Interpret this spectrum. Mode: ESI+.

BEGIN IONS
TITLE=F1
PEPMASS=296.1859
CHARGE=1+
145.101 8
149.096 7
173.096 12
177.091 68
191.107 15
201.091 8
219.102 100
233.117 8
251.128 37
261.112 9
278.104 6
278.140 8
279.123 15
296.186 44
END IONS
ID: Ion C16H26NO4+, likely [M+NH4]+ of C16H22O4; structure open. Estimated probability 0.86. RT = 279 s.
Annotated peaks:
- 296.186 C16H26NO4+ (precursor)
- 251.128 C14H19O4+ loss of C2H7N
- 233.117 C14H17O3+ loss of C2H9NO
- 219.102 C13H15O3+ loss of C3H11NO
- 201.091 C13H13O2+ loss of C3H13NO2
- 191.107 C12H15O2+
- 177.091 C11H13O2+

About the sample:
Source given for the study: Ocean Environmental Samples
Acquired on: Q Exactive
Study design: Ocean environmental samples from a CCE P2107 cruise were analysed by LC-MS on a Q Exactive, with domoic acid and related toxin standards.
Method: Q Exactive
Setting: ocean, CCE P2107 cruise
Data set: 220420 CCEP2107JA EnvMetabOrbi
